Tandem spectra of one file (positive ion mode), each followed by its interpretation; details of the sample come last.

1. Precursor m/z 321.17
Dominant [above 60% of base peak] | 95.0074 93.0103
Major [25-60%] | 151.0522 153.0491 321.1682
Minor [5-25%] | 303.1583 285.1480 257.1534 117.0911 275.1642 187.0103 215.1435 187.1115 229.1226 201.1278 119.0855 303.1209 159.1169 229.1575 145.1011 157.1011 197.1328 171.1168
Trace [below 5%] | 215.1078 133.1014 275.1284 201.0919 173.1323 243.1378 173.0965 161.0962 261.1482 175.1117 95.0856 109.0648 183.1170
Fragments with one fitting formula: 171.1168 C13H15+, 159.1169 C12H15+, 157.1011 C12H13+, 145.1011 C11H13+, 119.0855 C9H11+, 117.0911 C6H13O2+. tR 382 s.

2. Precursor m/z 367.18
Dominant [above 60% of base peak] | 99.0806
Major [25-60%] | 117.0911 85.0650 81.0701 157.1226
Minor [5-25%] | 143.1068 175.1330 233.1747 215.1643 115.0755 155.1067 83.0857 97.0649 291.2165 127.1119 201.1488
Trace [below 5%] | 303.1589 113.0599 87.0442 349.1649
Fragments with one fitting formula: 157.1226 C9H17O2+, 155.1067 C9H15O2+, 143.1068 C8H15O2+, 127.1119 C8H15O+, 117.0911 C6H13O2+, 115.0755 C6H11O2+, 99.0806 C6H11O+, 97.0649 C6H9O+, 85.0650 C5H9O+, 83.0857 C6H11+, 81.0701 C6H9+. tR 383 s.

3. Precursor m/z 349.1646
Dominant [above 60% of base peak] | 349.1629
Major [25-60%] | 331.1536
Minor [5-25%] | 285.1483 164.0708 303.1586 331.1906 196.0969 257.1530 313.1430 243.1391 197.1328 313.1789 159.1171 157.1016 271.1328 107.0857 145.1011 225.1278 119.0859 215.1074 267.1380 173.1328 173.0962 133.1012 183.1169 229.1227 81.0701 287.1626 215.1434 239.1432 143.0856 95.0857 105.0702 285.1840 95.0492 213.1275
Fragments with one fitting formula: 173.1328 C13H17+, 159.1171 C12H15+, 157.1016 C12H13+, 145.1011 C11H13+, 143.0856 C11H11+, 133.1012 C10H13+, 119.0859 C9H11+, 107.0857 C8H11+, 105.0702 C8H9+, 95.0857 C7H11+, 95.0492 C6H7O+, 81.0701 C6H9+. tR 384 s.

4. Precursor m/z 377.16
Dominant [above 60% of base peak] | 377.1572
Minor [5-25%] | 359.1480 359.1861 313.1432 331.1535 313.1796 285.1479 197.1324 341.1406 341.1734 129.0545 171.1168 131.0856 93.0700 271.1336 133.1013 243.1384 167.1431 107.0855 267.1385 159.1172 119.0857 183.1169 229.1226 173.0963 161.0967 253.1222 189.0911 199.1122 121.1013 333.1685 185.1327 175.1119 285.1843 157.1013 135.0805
Fragments with one fitting formula: 171.1168 C13H15+, 167.1431 C11H19O+, 159.1172 C12H15+, 157.1013 C12H13+, 135.0805 C9H11O+, 133.1013 C10H13+, 131.0856 C10H11+, 129.0545 C6H9O3+, 121.1013 C9H13+, 119.0857 C9H11+, 107.0855 C8H11+, 93.0700 C7H9+. tR 385 s.

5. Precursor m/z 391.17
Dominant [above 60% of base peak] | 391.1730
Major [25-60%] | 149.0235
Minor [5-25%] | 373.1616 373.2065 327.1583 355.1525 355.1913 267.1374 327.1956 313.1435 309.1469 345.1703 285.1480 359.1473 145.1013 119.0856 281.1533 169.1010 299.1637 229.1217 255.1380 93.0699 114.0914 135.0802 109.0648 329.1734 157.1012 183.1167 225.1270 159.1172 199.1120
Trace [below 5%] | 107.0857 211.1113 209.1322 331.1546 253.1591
Reads as calcium adduct ion (CaC16H33NO5S+). Estimated probability 0.53. tR 387 s.

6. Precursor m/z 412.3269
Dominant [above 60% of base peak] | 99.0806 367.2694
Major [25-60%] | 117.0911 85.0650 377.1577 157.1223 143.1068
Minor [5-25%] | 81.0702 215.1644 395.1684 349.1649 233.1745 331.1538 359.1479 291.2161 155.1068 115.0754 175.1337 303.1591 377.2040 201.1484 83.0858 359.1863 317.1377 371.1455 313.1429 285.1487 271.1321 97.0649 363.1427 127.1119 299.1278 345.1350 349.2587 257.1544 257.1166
Fragments with one fitting formula: 157.1223 C9H17O2+, 155.1068 C9H15O2+, 143.1068 C8H15O2+, 127.1119 C8H15O+, 117.0911 C6H13O2+, 115.0754 C6H11O2+, 99.0806 C6H11O+, 97.0649 C6H9O+, 85.0650 C5H9O+, 83.0858 C6H11+, 81.0702 C6H9+. tR 387 s.

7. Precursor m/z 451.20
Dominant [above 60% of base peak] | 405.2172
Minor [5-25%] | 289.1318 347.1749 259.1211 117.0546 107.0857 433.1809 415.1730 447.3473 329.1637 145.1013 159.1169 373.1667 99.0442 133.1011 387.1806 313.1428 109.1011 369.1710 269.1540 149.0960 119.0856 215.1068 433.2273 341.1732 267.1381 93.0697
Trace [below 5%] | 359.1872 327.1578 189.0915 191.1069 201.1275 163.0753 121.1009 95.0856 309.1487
Fragments with one fitting formula: 159.1169 C12H15+, 149.0960 C10H13O+, 145.1013 C11H13+, 133.1011 C10H13+, 119.0856 C9H11+, 117.0546 C5H9O3+, 109.1011 C8H13+, 107.0857 C8H11+, 99.0442 C5H7O2+, 93.0697 C7H9+. tR 389 s.

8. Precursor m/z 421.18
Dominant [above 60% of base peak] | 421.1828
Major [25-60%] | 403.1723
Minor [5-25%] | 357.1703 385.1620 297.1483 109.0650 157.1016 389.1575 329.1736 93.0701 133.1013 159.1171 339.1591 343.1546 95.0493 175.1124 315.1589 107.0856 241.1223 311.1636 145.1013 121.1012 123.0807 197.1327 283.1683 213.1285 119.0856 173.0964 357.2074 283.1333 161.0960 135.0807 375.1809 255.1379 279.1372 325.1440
Fragments with one fitting formula: 159.1171 C12H15+, 157.1016 C12H13+, 145.1013 C11H13+, 135.0807 C9H11O+, 133.1013 C10H13+, 123.0807 C8H11O+, 121.1012 C9H13+, 119.0856 C9H11+, 109.0650 C7H9O+, 107.0856 C8H11+, 95.0493 C6H7O+, 93.0701 C7H9+. tR 389 s.

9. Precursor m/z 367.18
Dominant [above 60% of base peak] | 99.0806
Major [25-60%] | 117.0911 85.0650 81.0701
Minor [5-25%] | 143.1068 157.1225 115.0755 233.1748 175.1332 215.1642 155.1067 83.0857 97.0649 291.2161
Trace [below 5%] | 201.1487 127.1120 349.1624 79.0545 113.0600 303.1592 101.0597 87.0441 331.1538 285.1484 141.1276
Fragments with one fitting formula: 157.1225 C9H17O2+, 155.1067 C9H15O2+, 143.1068 C8H15O2+, 117.0911 C6H13O2+, 115.0755 C6H11O2+, 99.0806 C6H11O+, 97.0649 C6H9O+, 85.0650 C5H9O+, 83.0857 C6H11+, 81.0701 C6H9+. tR 390 s.

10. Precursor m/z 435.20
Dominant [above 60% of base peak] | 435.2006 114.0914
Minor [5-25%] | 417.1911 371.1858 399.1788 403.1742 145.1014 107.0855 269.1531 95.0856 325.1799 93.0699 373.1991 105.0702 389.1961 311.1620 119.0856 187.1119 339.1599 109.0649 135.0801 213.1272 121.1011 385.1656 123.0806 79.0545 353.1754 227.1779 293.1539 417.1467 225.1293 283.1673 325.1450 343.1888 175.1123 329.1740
Fragments with one fitting formula: 145.1014 C11H13+, 123.0806 C8H11O+, 121.1011 C9H13+, 119.0856 C9H11+, 114.0914 C6H12NO+, 109.0649 C7H9O+, 107.0855 C8H11+, 105.0702 C8H9+, 95.0856 C7H11+, 93.0699 C7H9+, 79.0545 C6H7+. tR 392 s.

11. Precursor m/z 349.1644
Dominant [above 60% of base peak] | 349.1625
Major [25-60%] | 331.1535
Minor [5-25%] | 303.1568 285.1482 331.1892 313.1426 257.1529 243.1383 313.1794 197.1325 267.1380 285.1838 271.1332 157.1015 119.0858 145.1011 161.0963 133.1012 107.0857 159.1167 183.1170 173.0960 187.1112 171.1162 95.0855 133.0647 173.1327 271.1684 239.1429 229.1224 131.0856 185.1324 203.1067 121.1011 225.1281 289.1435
Fragments with one fitting formula: 173.1327 C13H17+, 159.1167 C12H15+, 157.1015 C12H13+, 145.1011 C11H13+, 133.1012 C10H13+, 131.0856 C10H11+, 121.1011 C9H13+, 119.0858 C9H11+, 107.0857 C8H11+, 95.0855 C7H11+. tR 392 s.

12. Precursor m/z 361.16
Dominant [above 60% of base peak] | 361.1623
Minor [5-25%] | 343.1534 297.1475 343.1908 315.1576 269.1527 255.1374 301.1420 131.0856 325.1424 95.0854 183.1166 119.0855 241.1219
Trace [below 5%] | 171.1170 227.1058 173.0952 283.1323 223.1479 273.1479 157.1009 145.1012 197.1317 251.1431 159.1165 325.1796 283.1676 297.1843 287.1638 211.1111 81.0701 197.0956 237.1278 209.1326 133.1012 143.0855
Fragments with one fitting formula: 171.1170 C13H15+, 159.1165 C12H15+, 157.1009 C12H13+, 145.1012 C11H13+, 143.0855 C11H11+, 133.1012 C10H13+, 131.0856 C10H11+, 119.0855 C9H11+, 95.0854 C7H11+, 81.0701 C6H9+. tR 393 s.

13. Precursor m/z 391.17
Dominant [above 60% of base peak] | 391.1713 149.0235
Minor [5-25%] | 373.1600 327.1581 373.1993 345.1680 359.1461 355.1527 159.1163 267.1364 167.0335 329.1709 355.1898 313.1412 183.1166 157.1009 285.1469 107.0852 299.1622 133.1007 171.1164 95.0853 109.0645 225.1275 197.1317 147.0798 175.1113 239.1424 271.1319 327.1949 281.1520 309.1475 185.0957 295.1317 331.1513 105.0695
Reads as calcium adduct ion (CaC16H33NO5S+). Estimated probability 0.53. tR 394 s.

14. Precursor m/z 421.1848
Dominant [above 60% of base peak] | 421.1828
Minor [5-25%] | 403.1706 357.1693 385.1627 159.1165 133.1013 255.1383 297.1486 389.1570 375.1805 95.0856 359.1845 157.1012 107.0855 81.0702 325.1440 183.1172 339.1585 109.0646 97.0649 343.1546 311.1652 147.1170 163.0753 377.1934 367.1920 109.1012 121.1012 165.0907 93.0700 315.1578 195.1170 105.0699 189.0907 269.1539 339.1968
Fragments with one fitting formula: 159.1165 C12H15+, 157.1012 C12H13+, 147.1170 C11H15+, 133.1013 C10H13+, 121.1012 C9H13+, 109.1012 C8H13+, 109.0646 C7H9O+, 107.0855 C8H11+, 105.0699 C8H9+, 97.0649 C6H9O+, 95.0856 C7H11+, 93.0700 C7H9+, 81.0702 C6H9+. tR 395 s.

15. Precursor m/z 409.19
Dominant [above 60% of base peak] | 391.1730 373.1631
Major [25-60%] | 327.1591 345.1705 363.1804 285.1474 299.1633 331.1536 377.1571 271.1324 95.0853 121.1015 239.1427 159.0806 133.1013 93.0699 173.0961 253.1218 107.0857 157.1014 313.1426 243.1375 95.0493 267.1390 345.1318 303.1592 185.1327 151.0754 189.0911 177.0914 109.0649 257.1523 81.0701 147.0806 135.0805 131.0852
Reads as calcium adduct ion (CaC17H36NO5Cl+). Estimated probability 0.52. tR 395 s.

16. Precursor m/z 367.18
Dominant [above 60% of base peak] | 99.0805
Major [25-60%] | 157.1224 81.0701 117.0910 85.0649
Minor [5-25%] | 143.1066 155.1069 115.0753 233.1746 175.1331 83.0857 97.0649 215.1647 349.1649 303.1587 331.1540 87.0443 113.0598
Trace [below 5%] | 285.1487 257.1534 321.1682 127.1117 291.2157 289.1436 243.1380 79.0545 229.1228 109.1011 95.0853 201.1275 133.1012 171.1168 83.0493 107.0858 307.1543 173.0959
Fragments with one fitting formula: 157.1224 C9H17O2+, 155.1069 C9H15O2+, 143.1066 C8H15O2+, 117.0910 C6H13O2+, 115.0753 C6H11O2+, 113.0598 C6H9O2+, 99.0805 C6H11O+, 97.0649 C6H9O+, 87.0443 C4H7O2+, 85.0649 C5H9O+, 83.0857 C6H11+, 81.0701 C6H9+. tR 395 s.

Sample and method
Source given for the study: environmental samples
Instrument: Q Exactive
Material: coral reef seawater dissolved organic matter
Extract: PPL solid phase extraction
Setting: coral reef
Project: Coral Reef DOM - HRAMP
Tags: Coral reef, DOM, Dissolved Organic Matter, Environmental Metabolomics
